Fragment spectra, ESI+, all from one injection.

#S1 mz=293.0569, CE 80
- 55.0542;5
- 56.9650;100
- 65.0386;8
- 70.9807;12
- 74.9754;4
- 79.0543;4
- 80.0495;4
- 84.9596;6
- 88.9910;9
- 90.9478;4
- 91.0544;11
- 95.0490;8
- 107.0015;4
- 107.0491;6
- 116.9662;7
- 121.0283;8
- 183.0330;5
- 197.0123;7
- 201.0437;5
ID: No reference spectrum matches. Formula: undetermined. Small ions: 121.0283 C7H5O2+, 107.0491 C7H7O+, 95.0490 C6H7O+, 91.0544 C7H7+, 65.0386 C5H5+.

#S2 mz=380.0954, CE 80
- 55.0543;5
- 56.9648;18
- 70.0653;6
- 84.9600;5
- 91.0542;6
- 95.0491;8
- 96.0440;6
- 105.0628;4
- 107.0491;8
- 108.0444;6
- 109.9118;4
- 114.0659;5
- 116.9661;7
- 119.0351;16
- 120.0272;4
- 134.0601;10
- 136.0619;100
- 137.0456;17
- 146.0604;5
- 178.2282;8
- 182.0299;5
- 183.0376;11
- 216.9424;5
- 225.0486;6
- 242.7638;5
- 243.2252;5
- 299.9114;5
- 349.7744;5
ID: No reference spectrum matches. Formula: undetermined. Small ions: 137.0456 C5H5N4O+, 136.0619 C5H6N5+, 119.0351 C5H3N4+, 114.0659 C4H8N3O+, 108.0444 C6H6NO+, 107.0491 C7H7O+, 95.0491 C6H7O+, 91.0542 C7H7+, 70.0653 C4H8N+, 55.0543 C4H7+. Possible markers: 136.0619 (protonated adenine).

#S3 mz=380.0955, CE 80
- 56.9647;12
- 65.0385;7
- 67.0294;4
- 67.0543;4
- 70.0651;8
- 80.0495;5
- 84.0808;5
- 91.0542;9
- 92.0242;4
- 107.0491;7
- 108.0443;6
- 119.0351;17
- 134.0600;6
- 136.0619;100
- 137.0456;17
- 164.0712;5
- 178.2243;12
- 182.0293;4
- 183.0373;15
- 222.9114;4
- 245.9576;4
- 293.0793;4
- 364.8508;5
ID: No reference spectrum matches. Formula: undetermined. Small ions: 137.0456 C5H5N4O+, 136.0619 C5H6N5+, 134.0600 C8H8NO+, 119.0351 C5H3N4+, 108.0443 C6H6NO+, 107.0491 C7H7O+, 91.0542 C7H7+, 84.0808 C5H10N+, 70.0651 C4H8N+, 65.0385 C5H5+. Possible markers: 136.0619 (protonated adenine).

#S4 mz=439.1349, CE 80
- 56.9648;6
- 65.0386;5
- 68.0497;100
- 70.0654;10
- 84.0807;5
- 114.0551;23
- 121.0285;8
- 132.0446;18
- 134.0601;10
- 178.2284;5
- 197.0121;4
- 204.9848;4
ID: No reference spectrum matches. Formula candidates: C19H23N2O10+ (score 0.62, explains 81%). The first would be C19H22N2O10 as [M+H]+. Under C19H23N2O10+: fragment formulas: 134.0601 C8H8NO+, 132.0446 C8H6NO+, 121.0285 C7H5O2+, 114.0551 C5H8NO2+, 84.0807 C5H10N+, 70.0654 C4H8N+, 68.0497 C4H6N+, 65.0386 C5H5+.

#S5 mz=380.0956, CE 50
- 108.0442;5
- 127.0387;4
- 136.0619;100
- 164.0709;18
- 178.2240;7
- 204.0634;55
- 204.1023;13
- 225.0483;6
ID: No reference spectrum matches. Formula: undetermined. Mass differences fit C6H8O6 to 204.0634. Small ions: 136.0619 C5H6N5+. Possible markers: 136.0619 (protonated adenine).

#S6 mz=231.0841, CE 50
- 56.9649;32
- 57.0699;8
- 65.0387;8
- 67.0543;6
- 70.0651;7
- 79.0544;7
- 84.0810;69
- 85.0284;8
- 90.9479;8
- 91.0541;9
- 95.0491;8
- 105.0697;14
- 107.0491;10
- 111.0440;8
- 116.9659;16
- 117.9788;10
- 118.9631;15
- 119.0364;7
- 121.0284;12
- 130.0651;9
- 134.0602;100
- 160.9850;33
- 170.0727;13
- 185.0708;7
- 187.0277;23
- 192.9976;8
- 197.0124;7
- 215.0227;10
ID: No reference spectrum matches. Formula: undetermined. Small ions: 107.0491 C7H7O+, 105.0697 C8H9+, 95.0491 C6H7O+, 91.0541 C7H7+, 84.0810 C5H10N+, 79.0544 C6H7+, 70.0651 C4H8N+, 67.0543 C5H7+, 65.0387 C5H5+, 57.0699 C4H9+. Possible markers: 84.0810 (lysine or pipecolate immonium).

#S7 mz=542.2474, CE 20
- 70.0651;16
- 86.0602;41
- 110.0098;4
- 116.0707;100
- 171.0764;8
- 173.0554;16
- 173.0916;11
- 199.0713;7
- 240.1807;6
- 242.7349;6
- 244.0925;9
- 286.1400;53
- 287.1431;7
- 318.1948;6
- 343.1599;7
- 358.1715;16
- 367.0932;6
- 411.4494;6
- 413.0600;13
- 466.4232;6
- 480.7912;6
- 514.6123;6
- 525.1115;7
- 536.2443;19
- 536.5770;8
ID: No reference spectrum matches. Formula: undetermined. Small ions: 171.0764 C7H11N2O3+, 116.0707 C5H10NO2+, 86.0602 C4H8NO+, 70.0651 C4H8N+. Possible markers: 70.0651 (proline immonium).

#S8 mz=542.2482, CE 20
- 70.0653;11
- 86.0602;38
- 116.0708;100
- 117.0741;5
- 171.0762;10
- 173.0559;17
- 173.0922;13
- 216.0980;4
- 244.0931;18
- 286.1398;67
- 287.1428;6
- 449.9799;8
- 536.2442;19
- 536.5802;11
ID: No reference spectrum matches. Formula: undetermined. Small ions: 173.0922 C7H13N2O3+, 173.0559 C6H9N2O4+, 171.0762 C7H11N2O3+, 116.0708 C5H10NO2+, 86.0602 C4H8NO+, 70.0653 C4H8N+.

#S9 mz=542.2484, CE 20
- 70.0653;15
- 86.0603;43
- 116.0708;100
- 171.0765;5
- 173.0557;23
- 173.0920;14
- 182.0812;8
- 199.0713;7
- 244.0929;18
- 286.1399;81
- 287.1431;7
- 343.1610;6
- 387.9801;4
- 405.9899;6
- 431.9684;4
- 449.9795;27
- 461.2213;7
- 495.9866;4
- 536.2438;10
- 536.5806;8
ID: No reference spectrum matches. Formula: undetermined. Small ions: 173.0920 C7H13N2O3+, 173.0557 C6H9N2O4+, 171.0765 C7H11N2O3+, 116.0708 C5H10NO2+, 86.0603 C4H8NO+, 70.0653 C4H8N+. Possible markers: 70.0653 (proline immonium).

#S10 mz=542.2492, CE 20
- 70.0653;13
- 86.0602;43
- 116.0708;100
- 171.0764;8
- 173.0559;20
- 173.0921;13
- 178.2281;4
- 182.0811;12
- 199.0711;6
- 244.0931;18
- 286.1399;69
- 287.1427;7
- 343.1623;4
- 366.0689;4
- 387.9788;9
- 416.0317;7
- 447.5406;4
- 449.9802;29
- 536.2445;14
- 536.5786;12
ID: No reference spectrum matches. Formula: undetermined. Small ions: 173.0921 C7H13N2O3+, 173.0559 C6H9N2O4+, 171.0764 C7H11N2O3+, 116.0708 C5H10NO2+, 86.0602 C4H8NO+, 70.0653 C4H8N+.

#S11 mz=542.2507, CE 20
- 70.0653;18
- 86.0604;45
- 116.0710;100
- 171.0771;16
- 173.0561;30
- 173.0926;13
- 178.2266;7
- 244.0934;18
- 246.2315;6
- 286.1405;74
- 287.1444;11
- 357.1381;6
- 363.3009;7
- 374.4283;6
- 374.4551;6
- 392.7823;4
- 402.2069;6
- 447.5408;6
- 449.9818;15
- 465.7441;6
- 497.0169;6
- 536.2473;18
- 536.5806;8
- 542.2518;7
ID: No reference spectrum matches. Formula candidates: C28H36N3O8+ (score 0.18, explains 58%). Small ions: 173.0926 C7H13N2O3+, 173.0561 C6H9N2O4+, 171.0771 C7H11N2O3+, 116.0710 C5H10NO2+, 86.0604 C4H8NO+, 70.0653 C4H8N+. Possible markers: 70.0653 (proline immonium).

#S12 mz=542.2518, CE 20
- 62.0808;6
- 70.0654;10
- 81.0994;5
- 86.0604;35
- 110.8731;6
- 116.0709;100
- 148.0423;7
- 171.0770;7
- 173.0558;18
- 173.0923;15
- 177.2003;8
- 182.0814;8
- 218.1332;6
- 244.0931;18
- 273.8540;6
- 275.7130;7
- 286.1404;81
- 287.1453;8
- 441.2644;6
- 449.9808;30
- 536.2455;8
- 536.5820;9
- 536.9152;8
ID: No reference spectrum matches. Formula: undetermined. Small ions: 173.0923 C7H13N2O3+, 173.0558 C6H9N2O4+, 171.0770 C7H11N2O3+, 116.0709 C5H10NO2+, 86.0604 C4H8NO+, 70.0654 C4H8N+.

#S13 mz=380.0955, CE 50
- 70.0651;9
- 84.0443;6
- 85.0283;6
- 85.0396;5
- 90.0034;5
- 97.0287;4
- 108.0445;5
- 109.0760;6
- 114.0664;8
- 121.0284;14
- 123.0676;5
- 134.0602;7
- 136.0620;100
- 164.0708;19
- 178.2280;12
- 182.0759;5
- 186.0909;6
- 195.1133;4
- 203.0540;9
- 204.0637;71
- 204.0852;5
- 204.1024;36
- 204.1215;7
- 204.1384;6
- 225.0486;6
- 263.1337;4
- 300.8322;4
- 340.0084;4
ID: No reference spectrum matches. Formula: undetermined. Mass differences fit C6H8O6 to 204.0637. Small ions: 136.0620 C5H6N5+, 114.0664 C4H8N3O+, 109.0760 C6H9N2+, 85.0396 C3H5N2O+, 85.0283 C4H5O2+, 84.0443 C4H6NO+, 70.0651 C4H8N+. Possible markers: 136.0620 (protonated adenine).

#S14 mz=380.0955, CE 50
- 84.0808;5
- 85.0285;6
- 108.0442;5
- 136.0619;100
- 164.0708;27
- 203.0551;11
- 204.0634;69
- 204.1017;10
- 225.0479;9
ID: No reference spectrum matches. Formula: undetermined. Mass differences fit C6H8O6 to 204.0634. Small ions: 136.0619 C5H6N5+, 85.0285 C4H5O2+. Possible markers: 136.0619 (protonated adenine).

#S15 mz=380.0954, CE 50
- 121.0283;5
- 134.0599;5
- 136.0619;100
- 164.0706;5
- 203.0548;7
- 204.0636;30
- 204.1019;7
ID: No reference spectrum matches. Formula: undetermined. Mass differences fit C6H8O6 to 204.0636. Small ions: 136.0619 C5H6N5+. Possible markers: 136.0619 (protonated adenine).

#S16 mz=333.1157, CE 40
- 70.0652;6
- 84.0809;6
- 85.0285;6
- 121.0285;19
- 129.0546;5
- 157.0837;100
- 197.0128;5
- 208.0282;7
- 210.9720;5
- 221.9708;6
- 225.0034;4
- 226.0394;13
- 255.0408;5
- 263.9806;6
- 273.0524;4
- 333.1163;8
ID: Ion formula C12H22NaO9+; adduct and structure open. This scan alone may not settle the call.
Peaks:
333.1163 precursor
157.0837 C6H14NaO3+
129.0546 C6H9O3+
121.0285 C7H5O2+
85.0285 C4H5O2+

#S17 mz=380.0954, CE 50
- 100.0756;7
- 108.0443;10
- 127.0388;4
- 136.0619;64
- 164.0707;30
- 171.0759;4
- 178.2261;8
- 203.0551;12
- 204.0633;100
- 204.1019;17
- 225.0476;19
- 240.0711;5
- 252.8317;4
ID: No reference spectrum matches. Formula: undetermined. Mass differences fit C6H8O6 to 204.0633. Small ions: 136.0619 C5H6N5+, 108.0443 C6H6NO+, 100.0756 C5H10NO+. Possible markers: 136.0619 (protonated adenine).

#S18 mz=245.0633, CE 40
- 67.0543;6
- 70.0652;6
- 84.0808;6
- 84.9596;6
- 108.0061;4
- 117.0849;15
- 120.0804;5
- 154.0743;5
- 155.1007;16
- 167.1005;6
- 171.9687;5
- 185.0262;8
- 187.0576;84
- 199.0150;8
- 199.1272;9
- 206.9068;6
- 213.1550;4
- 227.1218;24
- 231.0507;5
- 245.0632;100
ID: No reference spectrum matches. Formula: undetermined. Small ions: 70.0652 C4H8N+, 67.0543 C5H7+.

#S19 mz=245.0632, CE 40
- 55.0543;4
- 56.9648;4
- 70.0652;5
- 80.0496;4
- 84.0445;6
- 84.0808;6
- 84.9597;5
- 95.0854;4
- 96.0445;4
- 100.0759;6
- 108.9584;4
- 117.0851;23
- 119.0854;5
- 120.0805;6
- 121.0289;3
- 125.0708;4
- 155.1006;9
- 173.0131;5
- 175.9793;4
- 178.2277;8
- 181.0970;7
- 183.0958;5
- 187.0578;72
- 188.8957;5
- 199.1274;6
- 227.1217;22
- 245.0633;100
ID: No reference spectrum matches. Formula: undetermined. Small ions: 125.0708 C6H9N2O+, 119.0854 C9H11+, 96.0445 C5H6NO+, 84.0445 C4H6NO+, 80.0496 C5H6N+, 70.0652 C4H8N+, 55.0543 C4H7+.

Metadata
Study organism: Homo sapiens
Data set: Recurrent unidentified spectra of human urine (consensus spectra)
